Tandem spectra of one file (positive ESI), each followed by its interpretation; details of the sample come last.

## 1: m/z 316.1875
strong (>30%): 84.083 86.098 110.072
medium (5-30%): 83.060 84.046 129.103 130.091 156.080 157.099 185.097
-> C14H26N3O5+; most likely C14H25N3O5 as [M+H]+. No structure assigned. A better scan would help confirm this. Confidence 0.84. Retention time: 133 s.
Peak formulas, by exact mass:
m/z 83.060 C4H7N2+
m/z 84.046 C4H6NO+
m/z 84.083 C5H10N+
m/z 86.098 C5H12N+
m/z 110.072 C5H8N3+
m/z 129.103 C6H13N2O+ (C8H13NO4 lost)
m/z 156.080 C11H10N+ (C3H16N2O5 lost)
m/z 157.099 C7H13N2O2+ (C7H13NO3 lost)
m/z 185.097 C13H13O+ (CH13N3O4 lost)

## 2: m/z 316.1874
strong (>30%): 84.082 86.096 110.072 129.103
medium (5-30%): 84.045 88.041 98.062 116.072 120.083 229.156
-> C14H26N3O5+; most likely C14H25N3O5 as [M+H]+. No structure assigned. Confidence 0.85. Retention time: 134 s.
Peak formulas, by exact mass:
m/z 84.045 C4H6NO+
m/z 84.082 C5H10N+
m/z 86.096 C5H12N+
m/z 88.041 C3H6NO2+
m/z 98.062 C5H8NO+
m/z 110.072 C5H8N3+
m/z 116.072 C5H10NO2+
m/z 120.083 C8H10N+ (C6H16N2O5 lost)
m/z 129.103 C6H13N2O+ (C8H13NO4 lost)
m/z 229.156 C11H21N2O3+ (C3H5NO2 lost)

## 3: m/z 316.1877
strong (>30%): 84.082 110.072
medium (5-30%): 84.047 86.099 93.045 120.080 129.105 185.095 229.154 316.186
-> C14H26N3O5+; most likely C14H25N3O5 as [M+H]+. No structure assigned. A better scan would help confirm this. Confidence 0.84. Retention time: 135 s.
Peak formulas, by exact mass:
m/z 84.047 C4H6NO+
m/z 84.082 C5H10N+
m/z 86.099 C5H12N+
m/z 93.045 C5H5N2+
m/z 110.072 C5H8N3+
m/z 120.080 C8H10N+ (C6H16N2O5 lost)
m/z 129.105 C6H13N2O+ (C8H13NO4 lost)
m/z 229.154 C11H21N2O3+ (C3H5NO2 lost)
m/z 316.186 C14H26N3O5+ precursor

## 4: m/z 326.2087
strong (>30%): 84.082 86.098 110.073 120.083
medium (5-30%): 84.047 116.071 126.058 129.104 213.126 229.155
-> Ion formula probably C16H28N3O4+. A better scan would help confirm this. Confidence 0.68. Retention time: 136 s.
Peak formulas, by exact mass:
m/z 84.082 C5H10N+
m/z 86.098 C5H12N+
m/z 110.073 C5H8N3+
m/z 116.071 C5H10NO2+
m/z 120.083 C8H10N+
m/z 129.104 C6H13N2O+ (C10H15NO3 lost)
m/z 229.155 C11H21N2O3+ (C5H7NO lost)
Possible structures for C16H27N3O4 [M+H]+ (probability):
Ile-Pro-Pro, CCC(C)C(N)C(=O)N1CCCC1C(=O)N1CCCC1C(=O)O 0.24
Leu-Pro-Pro, CC(C)CC(N)C(=O)N1CCCC1C(=O)N1CCCC1C(=O)O 0.15
none of these 0.61

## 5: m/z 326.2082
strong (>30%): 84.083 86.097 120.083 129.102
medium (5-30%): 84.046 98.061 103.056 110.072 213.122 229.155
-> Ion formula probably C16H28N3O4+. A better scan would help confirm this. Confidence 0.68. Retention time: 137 s.
Peak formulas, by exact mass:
m/z 84.046 C4H6NO+
m/z 84.083 C5H10N+
m/z 86.097 C5H12N+
m/z 98.061 C5H8NO+
m/z 103.056 C8H7+
m/z 110.072 C5H8N3+
m/z 120.083 C8H10N+
m/z 129.102 C6H13N2O+ (C10H15NO3 lost)
m/z 213.122 C10H17N2O3+ (C6H11NO lost)
m/z 229.155 C11H21N2O3+ (C5H7NO lost)
Possible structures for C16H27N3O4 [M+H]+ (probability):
Ile-Pro-Pro, CCC(C)C(N)C(=O)N1CCCC1C(=O)N1CCCC1C(=O)O 0.24
Leu-Pro-Pro, CC(C)CC(N)C(=O)N1CCCC1C(=O)N1CCCC1C(=O)O 0.15
none of these 0.61

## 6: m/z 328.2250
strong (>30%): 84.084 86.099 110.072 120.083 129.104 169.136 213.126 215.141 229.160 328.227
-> Ion formula probably C16H30N3O4+. A better scan would help confirm this. Confidence 0.79. Retention time: 139 s.
Peak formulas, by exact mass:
m/z 86.099 C5H12N+
m/z 110.072 C5H8N3+
m/z 120.083 C8H10N+
m/z 129.104 C6H13N2O+ (C10H17NO3 lost)
m/z 169.136 C9H17N2O+ (C7H13NO3 lost)
m/z 215.141 C10H19N2O3+ (C6H11NO lost)
m/z 328.227 C16H30N3O4+ precursor

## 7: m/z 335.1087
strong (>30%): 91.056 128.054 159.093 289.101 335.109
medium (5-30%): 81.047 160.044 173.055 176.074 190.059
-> [M+H]+ of C16H18N2O4S; probably Penicillin G, CC1(C)SC2C(NC(=O)Cc3ccccc3)C(=O)N2C1C(=O)O or a near isomer. Confidence 0.73. Retention time: 140 s.
Peak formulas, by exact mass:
m/z 81.047 C4H5N2+
m/z 91.056 C7H7+
m/z 128.054 C6H10NS+
m/z 159.093 C10H11N2+ (C6H8O4S lost)
m/z 160.044 C6H10NO2S+ (C10H9NO2 lost)
m/z 173.055 C6H9N2O4+ (C10H10S lost)
m/z 289.101 C15H17N2O2S+ (CH2O2 lost)
m/z 335.109 C16H19N2O4S+ precursor
Possible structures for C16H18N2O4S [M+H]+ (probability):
benzylpenillic acid, CC1(C)SC2C(C(=O)O)N=C(Cc3ccccc3)N2C1C(=O)O 0.30
Penicillin G, CC1(C)SC2C(NC(=O)Cc3ccccc3)C(=O)N2C1C(=O)O 0.30
CC1(C)SC(C2N=C(Cc3ccccc3)OC2=O)NC1C(=O)O 0.09
benzylpenicillenic acid, CC(C)(S)C(NC=C1N=C(Cc2ccccc2)OC1=O)C(=O)O 0.07
CC(C)(S)C1C(=O)OC2C(NC(=O)Cc3ccccc3)C(=O)N21 0.04
none of these 0.20

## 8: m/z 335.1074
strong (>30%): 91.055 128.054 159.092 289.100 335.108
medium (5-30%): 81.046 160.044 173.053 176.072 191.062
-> [M+H]+ of C16H18N2O4S; probably Penicillin G, CC1(C)SC2C(NC(=O)Cc3ccccc3)C(=O)N2C1C(=O)O or a near isomer. Confidence 0.71. Retention time: 142 s.
Peak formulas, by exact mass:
m/z 81.046 C4H5N2+
m/z 91.055 C7H7+
m/z 128.054 C6H10NS+
m/z 159.092 C10H11N2+ (C6H8O4S lost)
m/z 160.044 C6H10NO2S+ (C10H9NO2 lost)
m/z 176.072 C10H10NO2+ (C6H9NO2S lost)
m/z 191.062 C13H7N2+ (C3H12O4S lost)
m/z 289.100 C15H17N2O2S+ (CH2O2 lost)
m/z 335.108 C16H19N2O4S+ precursor
Possible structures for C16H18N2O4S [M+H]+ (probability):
benzylpenillic acid, CC1(C)SC2C(C(=O)O)N=C(Cc3ccccc3)N2C1C(=O)O 0.30
Penicillin G, CC1(C)SC2C(NC(=O)Cc3ccccc3)C(=O)N2C1C(=O)O 0.30
CC1(C)SC(C2N=C(Cc3ccccc3)OC2=O)NC1C(=O)O 0.09
benzylpenicillenic acid, CC(C)(S)C(NC=C1N=C(Cc2ccccc2)OC1=O)C(=O)O 0.07
CC(C)(S)C1C(=O)OC2C(NC(=O)Cc3ccccc3)C(=O)N21 0.04
none of these 0.20

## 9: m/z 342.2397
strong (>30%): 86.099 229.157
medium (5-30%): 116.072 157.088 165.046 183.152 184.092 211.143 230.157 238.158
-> [M+H]+ of C17H31N3O4; a weak lead is diprotin A, CCC(C)C(N)C(=O)N1CCCC1C(=O)NC(C(=O)O)C(C)CC or something close to it. Confidence 0.56. Retention time: 142 s.
Peak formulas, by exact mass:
m/z 116.072 C5H10NO2+
m/z 157.088 C8H13O3+ (C9H19N3O lost)
m/z 183.152 C10H19N2O+ (C7H13NO3 lost)
m/z 211.143 C11H19N2O2+ (C6H13NO2 lost)
m/z 230.157 C15H20NO+ (C2H12N2O3 lost)
m/z 238.158 C12H20N3O2+ (C5H12O2 lost)
Possible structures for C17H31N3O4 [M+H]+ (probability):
diprotin A, CCC(C)C(N)C(=O)N1CCCC1C(=O)NC(C(=O)O)C(C)CC 0.34
Ile-Pro-Leu, CCC(C)C(N)C(=O)N1CCCC1C(=O)NC(CC(C)C)C(=O)O 0.07
Ile-Ile-Pro, CCC(C)C(N)C(=O)NC(C(=O)N1CCCC1C(=O)O)C(C)CC 0.06
Ile-Leu-Pro, CCC(C)C(N)C(=O)NC(CC(C)C)C(=O)N1CCCC1C(=O)O 0.05
Leu-Pro-Ile, CCC(C)C(NC(=O)C1CCCN1C(=O)C(N)CC(C)C)C(=O)O 0.05
none of these 0.43

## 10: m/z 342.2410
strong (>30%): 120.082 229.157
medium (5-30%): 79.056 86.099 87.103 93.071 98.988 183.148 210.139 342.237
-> [M+H]+ of C17H31N3O4; a weak lead is diprotin A, CCC(C)C(N)C(=O)N1CCCC1C(=O)NC(C(=O)O)C(C)CC or something close to it. A better scan would help confirm this. Confidence 0.52. Retention time: 144 s.
Peak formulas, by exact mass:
m/z 79.056 C6H7+
m/z 86.099 C5H12N+
m/z 93.071 C7H9+
m/z 120.082 C8H10N+
m/z 183.148 C10H19N2O+ (C7H13NO3 lost)
m/z 342.237 C17H32N3O4+ precursor
Possible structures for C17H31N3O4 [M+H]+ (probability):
diprotin A, CCC(C)C(N)C(=O)N1CCCC1C(=O)NC(C(=O)O)C(C)CC 0.28
Ile-Pro-Leu, CCC(C)C(N)C(=O)N1CCCC1C(=O)NC(CC(C)C)C(=O)O 0.05
Ile-Ile-Pro, CCC(C)C(N)C(=O)NC(C(=O)N1CCCC1C(=O)O)C(C)CC 0.05
Ile-Leu-Pro, CCC(C)C(N)C(=O)NC(CC(C)C)C(=O)N1CCCC1C(=O)O 0.04
Leu-Pro-Ile, CCC(C)C(NC(=O)C1CCCN1C(=O)C(N)CC(C)C)C(=O)O 0.04
none of these 0.54

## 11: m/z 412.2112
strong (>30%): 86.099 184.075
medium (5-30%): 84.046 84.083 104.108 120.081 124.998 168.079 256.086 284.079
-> Tentatively the lipid LPC 9:1;O (C17H34NO8P, [M+H]+). A better scan would help confirm this. Confidence 0.83. Retention time: 145 s.
Peak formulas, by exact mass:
m/z 84.046 C4H6NO+
m/z 84.083 C5H10N+
m/z 86.099 C5H12N+
m/z 104.108 C5H14NO+
m/z 120.081 C8H10N+
m/z 168.079 C5H15NO3P+

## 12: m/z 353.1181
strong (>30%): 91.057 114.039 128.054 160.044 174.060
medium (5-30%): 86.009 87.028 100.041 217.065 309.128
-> [M+H]+ of C16H20N2O5S; best candidate, uncertain: Benzylpenicilloic acid, CC1(C)SC(C(NC(=O)Cc2ccccc2)C(=O)O)NC1C(=O)O. Class: Carboxylic acids and derivatives. Confidence 0.68. Retention time: 145 s.
Peak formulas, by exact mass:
m/z 87.028 C4H7S+
m/z 100.041 C4H6NO2+
m/z 114.039 C5H8NS+
m/z 128.054 C6H10NS+
m/z 160.044 C6H10NO2S+ (C10H11NO3 lost)
m/z 174.060 C7H12NO2S+ (C9H9NO3 lost)
m/z 217.065 C8H13N2O3S+ (C8H8O2 lost)
m/z 309.128 C15H21N2O3S+ (CO2 lost)
Possible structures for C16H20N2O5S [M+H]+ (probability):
Benzylpenicilloic acid, CC1(C)SC(C(NC(=O)Cc2ccccc2)C(=O)O)NC1C(=O)O 0.68
CC1(C)C(C(=O)O)N2C(=O)C(NC(=O)Cc3ccccc3)C2[SH]1O 0.07
none of these 0.25

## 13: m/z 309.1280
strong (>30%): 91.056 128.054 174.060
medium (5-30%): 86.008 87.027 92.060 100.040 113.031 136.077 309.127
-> Likely benzylpenilloic acid, CC1(C)SC(CNC(=O)Cc2ccccc2)NC1C(=O)O (C15H20N2O3S, [M+H]+). Confidence 0.76. Retention time: 146 s.
Peak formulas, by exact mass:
m/z 86.008 C3H4NS+
m/z 87.027 C4H7S+
m/z 100.040 C4H6NO2+
m/z 128.054 C6H10NS+ (C9H11NO3 lost)
m/z 136.077 C8H10NO+ (*NC(=O)Cc1ccccc1)
m/z 174.060 C7H12NO2S+ (*CC1NC(C(=O)O)C(C)(C)S1)
m/z 309.127 C15H21N2O3S+ precursor
Possible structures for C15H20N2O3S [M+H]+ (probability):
benzylpenilloic acid, CC1(C)SC(CNC(=O)Cc2ccccc2)NC1C(=O)O 0.76
none of these 0.24

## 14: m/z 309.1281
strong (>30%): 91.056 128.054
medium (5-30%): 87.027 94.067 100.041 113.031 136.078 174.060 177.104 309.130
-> Likely benzylpenilloic acid, CC1(C)SC(CNC(=O)Cc2ccccc2)NC1C(=O)O (C15H20N2O3S, [M+H]+). Confidence 0.77. Retention time: 146 s.
Peak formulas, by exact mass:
m/z 87.027 C4H7S+
m/z 91.056 C7H7+ benzyl/tropylium
m/z 94.067 C6H8N+
m/z 100.041 C4H6NO2+
m/z 128.054 C6H10NS+ (C9H11NO3 lost)
m/z 174.060 C7H12NO2S+ (*CC1NC(C(=O)O)C(C)(C)S1)
m/z 177.104 C10H13N2O+ (C5H8O2S lost)
m/z 309.130 C15H21N2O3S+ precursor
Possible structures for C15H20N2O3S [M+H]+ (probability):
benzylpenilloic acid, CC1(C)SC(CNC(=O)Cc2ccccc2)NC1C(=O)O 0.77
none of these 0.23

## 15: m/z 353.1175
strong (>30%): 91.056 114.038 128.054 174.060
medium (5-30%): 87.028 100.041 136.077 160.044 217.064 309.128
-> [M+H]+ of C16H20N2O5S; best candidate, uncertain: Benzylpenicilloic acid, CC1(C)SC(C(NC(=O)Cc2ccccc2)C(=O)O)NC1C(=O)O. Confidence 0.68. Retention time: 148 s.
Peak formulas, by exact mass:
m/z 87.028 C4H7S+
m/z 91.056 C7H7+
m/z 100.041 C4H6NO2+
m/z 114.038 C5H8NS+
m/z 128.054 C6H10NS+
m/z 136.077 C8H10NO+
m/z 160.044 C6H10NO2S+ (C10H11NO3 lost)
m/z 174.060 C7H12NO2S+ (C9H9NO3 lost)
m/z 309.128 C15H21N2O3S+ (CO2 lost)
Possible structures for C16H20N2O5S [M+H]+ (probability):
Benzylpenicilloic acid, CC1(C)SC(C(NC(=O)Cc2ccccc2)C(=O)O)NC1C(=O)O 0.68
CC1(C)C(C(=O)O)N2C(=O)C(NC(=O)Cc3ccccc3)C2[SH]1O 0.07
none of these 0.25

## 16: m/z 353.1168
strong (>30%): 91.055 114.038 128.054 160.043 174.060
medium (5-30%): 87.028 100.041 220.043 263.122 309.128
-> [M+H]+ of C16H20N2O5S; best candidate, uncertain: Benzylpenicilloic acid, CC1(C)SC(C(NC(=O)Cc2ccccc2)C(=O)O)NC1C(=O)O. Confidence 0.67. Retention time: 149 s.
Peak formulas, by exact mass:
m/z 87.028 C4H7S+
m/z 91.055 C7H7+
m/z 100.041 C4H6NO2+
m/z 114.038 C5H8NS+
m/z 128.054 C6H10NS+
m/z 160.043 C6H10NO2S+ (C10H11NO3 lost)
m/z 174.060 C7H12NO2S+ (C9H9NO3 lost)
m/z 263.122 C14H19N2OS+ (C2H2O4 lost)
m/z 309.128 C15H21N2O3S+ (CO2 lost)
Possible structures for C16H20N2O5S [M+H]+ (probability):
Benzylpenicilloic acid, CC1(C)SC(C(NC(=O)Cc2ccccc2)C(=O)O)NC1C(=O)O 0.67
CC1(C)C(C(=O)O)N2C(=O)C(NC(=O)Cc3ccccc3)C2[SH]1O 0.07
none of these 0.26

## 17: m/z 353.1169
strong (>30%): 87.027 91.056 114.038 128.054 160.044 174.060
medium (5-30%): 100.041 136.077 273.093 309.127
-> [M+H]+ of C16H20N2O5S; best candidate, uncertain: Benzylpenicilloic acid, CC1(C)SC(C(NC(=O)Cc2ccccc2)C(=O)O)NC1C(=O)O. Confidence 0.66. Retention time: 150 s.
Peak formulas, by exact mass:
m/z 87.027 C4H7S+
m/z 91.056 C7H7+
m/z 100.041 C4H6NO2+
m/z 114.038 C5H8NS+
m/z 128.054 C6H10NS+
m/z 136.077 C8H10NO+
m/z 160.044 C6H10NO2S+ (C10H11NO3 lost)
m/z 174.060 C7H12NO2S+ (C9H9NO3 lost)
m/z 309.127 C15H21N2O3S+ (CO2 lost)
Possible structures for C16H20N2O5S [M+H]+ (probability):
Benzylpenicilloic acid, CC1(C)SC(C(NC(=O)Cc2ccccc2)C(=O)O)NC1C(=O)O 0.66
CC1(C)C(C(=O)O)N2C(=O)C(NC(=O)Cc3ccccc3)C2[SH]1O 0.07
none of these 0.27

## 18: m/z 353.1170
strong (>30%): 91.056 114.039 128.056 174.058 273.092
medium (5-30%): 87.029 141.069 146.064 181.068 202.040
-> Ion formula probably C16H21N2O5S+. Confidence 0.64. Retention time: 153 s.
Peak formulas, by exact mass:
m/z 87.029 C4H7S+
m/z 91.056 C7H7+
m/z 114.039 C5H8NS+
m/z 141.069 C11H9+
m/z 146.064 C6H12NOS+

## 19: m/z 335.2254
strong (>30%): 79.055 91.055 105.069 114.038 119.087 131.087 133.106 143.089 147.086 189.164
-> Ion formula probably C20H31O4+. Confidence 0.66. Retention time: 158 s.
Peak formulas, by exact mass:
m/z 79.055 C6H7+
m/z 91.055 C7H7+
m/z 105.069 C8H9+
m/z 119.087 C9H11+
m/z 131.087 C10H11+
m/z 189.164 C14H21+ (C6H10O4 lost)

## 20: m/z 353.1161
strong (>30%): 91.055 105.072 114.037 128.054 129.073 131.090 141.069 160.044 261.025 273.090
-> [M+H]+ of C16H20N2O5S; best candidate, uncertain: Benzylpenicilloic acid, CC1(C)SC(C(NC(=O)Cc2ccccc2)C(=O)O)NC1C(=O)O. A better scan would help confirm this. Confidence 0.63. Retention time: 159 s.
Peak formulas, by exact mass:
m/z 91.055 C7H7+
m/z 114.037 C5H8NS+
m/z 128.054 C6H10NS+
m/z 129.073 C7H13S+
m/z 131.090 C7H15S+
m/z 141.069 C6H9N2O2+
m/z 160.044 C6H10NO2S+ (C10H11NO3 lost)
m/z 261.025 C13H9O4S+ (C3H12N2O lost)
Possible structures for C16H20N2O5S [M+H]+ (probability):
Benzylpenicilloic acid, CC1(C)SC(C(NC(=O)Cc2ccccc2)C(=O)O)NC1C(=O)O 0.63
none of these 0.37

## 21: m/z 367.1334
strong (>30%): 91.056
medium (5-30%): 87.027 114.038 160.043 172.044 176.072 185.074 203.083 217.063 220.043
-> Ion formula probably C17H23N2O5S+. Confidence 0.64. Retention time: 159 s.
Peak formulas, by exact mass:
m/z 87.027 C4H7S+
m/z 91.056 C7H7+
m/z 114.038 C5H8NS+
m/z 160.043 C6H10NO2S+
m/z 172.044 C7H10NO2S+ (C10H13NO3 lost)
m/z 176.072 C10H10NO2+ (C7H13NO3S lost)
m/z 203.083 C11H11N2O2+ (C6H12O3S lost)
m/z 217.063 C11H9N2O3+ (C6H14O2S lost)
Possible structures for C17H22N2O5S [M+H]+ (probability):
COC(=O)C(NC(=O)Cc1ccccc1)C1NC(C(=O)O)C(C)(C)S1 0.11
COC(=O)C1NC(C(NC(=O)Cc2ccccc2)C(=O)O)SC1(C)C (in silico) 0.09
none of these 0.80

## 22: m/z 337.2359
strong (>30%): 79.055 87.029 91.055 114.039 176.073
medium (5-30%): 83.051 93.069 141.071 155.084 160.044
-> The ion is C20H33O4+. A better scan would help confirm this. Some main peaks are unassigned, so the spectrum may be mixed. Retention time: 160 s.

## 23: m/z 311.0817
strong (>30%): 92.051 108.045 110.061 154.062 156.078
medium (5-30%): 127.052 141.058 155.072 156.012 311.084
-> Likely Sulfadimethoxine, COc1cc(NS(=O)(=O)c2ccc(N)cc2)nc(OC)n1 (C12H14N4O4S, [M+H]+). Confidence 0.74. Retention time: 160 s.
Peak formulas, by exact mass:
m/z 92.051 C6H6N+ (*c1ccc(N)cc1)
m/z 108.045 C6H6NO+
m/z 110.061 C6H8NO+
m/z 127.052 C5H7N2O2+ (C7H8N2O2S lost)
m/z 154.062 C6H8N3O2+ (*Nc1cc(OC)nc(OC)n1)
m/z 155.072 C8H11O3+ (C4H4N4OS lost)
m/z 156.012 C6H6NO2S+ (*S(=O)(=O)c1ccc(N)cc1)
m/z 156.078 C6H10N3O2+ (*Nc1cc(OC)nc(OC)n1)
m/z 311.084 C12H15N4O4S+ precursor
Possible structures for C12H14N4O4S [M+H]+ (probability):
Sulfadimethoxine, COc1cc(NS(=O)(=O)c2ccc(N)cc2)nc(OC)n1 0.74
sulphamoprine, COc1cc(OC)nc(NS(=O)(=O)c2ccc(N)cc2)n1 0.09
Sulfadoxine, COc1ncnc(NS(=O)(=O)c2ccc(N)cc2)c1OC 0.05
none of these 0.12

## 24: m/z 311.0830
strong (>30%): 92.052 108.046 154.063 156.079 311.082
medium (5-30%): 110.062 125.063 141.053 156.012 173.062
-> [M+H]+ of C12H14N4O4S; best candidate, uncertain: Sulfadimethoxine, COc1cc(NS(=O)(=O)c2ccc(N)cc2)nc(OC)n1. A better scan would help confirm this. Confidence 0.61. Retention time: 163 s.
Peak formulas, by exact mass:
m/z 108.046 C6H6NO+
m/z 110.062 C6H8NO+
m/z 156.012 C6H6NO2S+ (C6H9N3O2 lost)
m/z 311.082 C12H15N4O4S+ precursor
Possible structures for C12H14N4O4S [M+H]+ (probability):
Sulfadimethoxine, COc1cc(NS(=O)(=O)c2ccc(N)cc2)nc(OC)n1 0.61
sulphamoprine, COc1cc(OC)nc(NS(=O)(=O)c2ccc(N)cc2)n1 0.06
Sulfadoxine, COc1ncnc(NS(=O)(=O)c2ccc(N)cc2)c1OC 0.05
none of these 0.28

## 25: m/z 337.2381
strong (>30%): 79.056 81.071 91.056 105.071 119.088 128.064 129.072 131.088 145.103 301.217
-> [M+H-H2O]+ of C20H34O5; best candidate, uncertain: dinoprost, CCCCCC(O)C=CC1C(O)CC(O)C1CC=CCCCC(=O)O. Confidence 0.52. Retention time: 164 s.
Peak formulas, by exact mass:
m/z 79.056 C6H7+
m/z 81.071 C6H9+
m/z 91.056 C7H7+
m/z 105.071 C8H9+
m/z 119.088 C9H11+
m/z 129.072 C10H9+
m/z 131.088 C10H11+
m/z 145.103 C11H13+ (C9H20O4 lost)
m/z 301.217 C20H29O2+ (2 H2O lost)
Possible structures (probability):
dinoprost, CCCCCC(O)C=CC1C(O)CC(O)C1CC=CCCCC(=O)O as [M+H-H2O]+ 0.52
PGB1, CCCCCC(O)C=CC1=C(CCCCCCC(=O)O)C(=O)CC1 as [M+H]+ 0.11
5-F2c-IsoP, CCCCCC=CCC1C(O)CC(O)C1C=CC(O)CCCC(=O)O as [M+H-H2O]+ 0.05
none of these 0.32

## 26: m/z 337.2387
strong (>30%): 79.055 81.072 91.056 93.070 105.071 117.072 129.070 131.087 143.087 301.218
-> [M+H-H2O]+ of C20H34O5; best candidate, uncertain: dinoprost, CCCCCC(O)C=CC1C(O)CC(O)C1CC=CCCCC(=O)O. Confidence 0.52. Retention time: 165 s.
Peak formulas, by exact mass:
m/z 79.055 C6H7+
m/z 81.072 C6H9+
m/z 91.056 C7H7+
m/z 93.070 C7H9+
m/z 105.071 C8H9+
m/z 117.072 C9H9+
m/z 129.070 C10H9+
m/z 131.087 C10H11+
m/z 143.087 C11H11+ (C9H22O4 lost)
m/z 301.218 C20H29O2+ (2 H2O lost)
Possible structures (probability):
dinoprost, CCCCCC(O)C=CC1C(O)CC(O)C1CC=CCCCC(=O)O as [M+H-H2O]+ 0.52
PGB1, CCCCCC(O)C=CC1=C(CCCCCCC(=O)O)C(=O)CC1 as [M+H]+ 0.11
5-F2c-IsoP, CCCCCC=CCC1C(O)CC(O)C1C=CC(O)CCCC(=O)O as [M+H-H2O]+ 0.05
none of these 0.32

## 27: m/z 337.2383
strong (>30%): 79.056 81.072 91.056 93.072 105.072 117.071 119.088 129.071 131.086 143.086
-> [M+H-H2O]+ of C20H34O5; best candidate, uncertain: dinoprost, CCCCCC(O)C=CC1C(O)CC(O)C1CC=CCCCC(=O)O. Confidence 0.52. Retention time: 166 s.
Peak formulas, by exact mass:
m/z 79.056 C6H7+
m/z 91.056 C7H7+
m/z 93.072 C7H9+
m/z 105.072 C8H9+
m/z 117.071 C9H9+
m/z 119.088 C9H11+
m/z 129.071 C10H9+
m/z 131.086 C10H11+
m/z 143.086 C11H11+ (C9H22O4 lost)
Possible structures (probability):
dinoprost, CCCCCC(O)C=CC1C(O)CC(O)C1CC=CCCCC(=O)O as [M+H-H2O]+ 0.52
PGB1, CCCCCC(O)C=CC1=C(CCCCCCC(=O)O)C(=O)CC1 as [M+H]+ 0.11
5-F2c-IsoP, CCCCCC=CCC1C(O)CC(O)C1C=CC(O)CCCC(=O)O as [M+H-H2O]+ 0.05
none of these 0.32

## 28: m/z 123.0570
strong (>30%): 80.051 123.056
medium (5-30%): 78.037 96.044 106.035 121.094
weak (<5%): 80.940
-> Ion formula probably C6H7N2O+. A better scan would help confirm this. Confidence 0.65. Retention time: 166 s.
Peak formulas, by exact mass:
m/z 80.051 C5H6N+ (HNCO lost)
m/z 96.044 C5H6NO+ (HCN lost)
m/z 123.056 C6H7N2O+ precursor
Possible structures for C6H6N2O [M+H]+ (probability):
Nicotinamide, NC(=O)c1cccnc1 0.24
Isonicotinamide, NC(=O)c1ccncc1 0.07
none of these 0.69

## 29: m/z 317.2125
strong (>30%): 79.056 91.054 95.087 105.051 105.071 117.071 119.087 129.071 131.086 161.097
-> C20H29O3+; most likely C20H28O3 as [M+H]+. No structure assigned. Confidence 0.79. Retention time: 169 s.
Peak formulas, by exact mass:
m/z 79.056 C6H7+
m/z 91.054 C7H7+
m/z 95.087 C7H11+
m/z 105.071 C8H9+
m/z 117.071 C9H9+
m/z 119.087 C9H11+ (C11H18O3 lost)
m/z 129.071 C10H9+ (C10H20O3 lost)
m/z 131.086 C10H11+ (C10H18O3 lost)
m/z 161.097 C11H13O+ (C9H16O2 lost)

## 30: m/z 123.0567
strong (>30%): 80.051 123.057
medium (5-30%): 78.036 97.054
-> Likely Nicotinamide, NC(=O)c1cccnc1 (C6H6N2O, [M+H]+). Confidence 0.71. Retention time: 170 s.
Peak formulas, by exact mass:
m/z 78.036 C5H4N+ (CH3NO lost)
m/z 80.051 C5H6N+ (HNCO lost)
m/z 123.057 C6H7N2O+ precursor
Possible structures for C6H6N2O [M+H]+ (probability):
Nicotinamide, NC(=O)c1cccnc1 0.71
none of these 0.29

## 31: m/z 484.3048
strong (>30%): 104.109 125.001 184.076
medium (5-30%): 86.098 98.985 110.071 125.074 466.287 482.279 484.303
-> C22H47NO8P+; most likely C22H46NO8P as [M+H]+. No structure assigned. Class: Glycerophospholipids. Confidence 0.83. Retention time: 171 s.
Peak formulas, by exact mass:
m/z 86.098 C5H12N+
m/z 98.985 H4O4P+
m/z 104.109 C5H14NO+
m/z 125.001 C2H6O4P+
m/z 484.303 C22H47NO8P+ precursor

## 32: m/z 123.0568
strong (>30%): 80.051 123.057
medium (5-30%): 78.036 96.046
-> Likely Nicotinamide, NC(=O)c1cccnc1 (C6H6N2O, [M+H]+). A better scan would help confirm this. Confidence 0.75. Retention time: 171 s.
Peak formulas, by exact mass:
m/z 78.036 C5H4N+ (CH3NO lost)
m/z 80.051 C5H6N+ (HNCO lost)
m/z 96.046 C5H6NO+ (HCN lost)
m/z 123.057 C6H7N2O+ precursor
Possible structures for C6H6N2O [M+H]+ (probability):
Nicotinamide, NC(=O)c1cccnc1 0.75
none of these 0.25

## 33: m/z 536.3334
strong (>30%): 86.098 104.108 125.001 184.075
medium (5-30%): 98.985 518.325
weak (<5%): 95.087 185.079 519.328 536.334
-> C26H51NO8P+; most likely C26H50NO8P as [M+H]+. No structure assigned. Confidence 0.99. Retention time: 176 s.
Peak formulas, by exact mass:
m/z 86.098 C5H12N+
m/z 98.985 H4O4P+
m/z 104.108 C5H14NO+
m/z 125.001 C2H6O4P+
m/z 518.325 C26H49NO7P+ (H2O lost)
m/z 536.334 C26H51NO8P+ precursor

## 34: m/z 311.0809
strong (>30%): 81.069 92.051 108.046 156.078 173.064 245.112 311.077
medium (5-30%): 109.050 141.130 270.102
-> [M+H]+ of C12H14N4O4S; best candidate, uncertain: Sulfadimethoxine, COc1cc(NS(=O)(=O)c2ccc(N)cc2)nc(OC)n1. Class: Benzene and substituted derivatives. Confidence 0.56. Retention time: 176 s.
Peak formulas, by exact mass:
m/z 81.069 C6H9+
m/z 92.051 C6H6N+
m/z 108.046 C6H6NO+
m/z 156.078 C6H10N3O2+ (C6H5NO2S lost)
m/z 173.064 C8H13O2S+ (C4H2N4O2 lost)
Possible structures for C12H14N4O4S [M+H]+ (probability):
Sulfadimethoxine, COc1cc(NS(=O)(=O)c2ccc(N)cc2)nc(OC)n1 0.56
Sulfadoxine, COc1ncnc(NS(=O)(=O)c2ccc(N)cc2)c1OC 0.12
sulphamoprine, COc1cc(OC)nc(NS(=O)(=O)c2ccc(N)cc2)n1 0.05
none of these 0.27

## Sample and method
Organism or sample type: Mus musculus
Acquired on: maXis
Dataset: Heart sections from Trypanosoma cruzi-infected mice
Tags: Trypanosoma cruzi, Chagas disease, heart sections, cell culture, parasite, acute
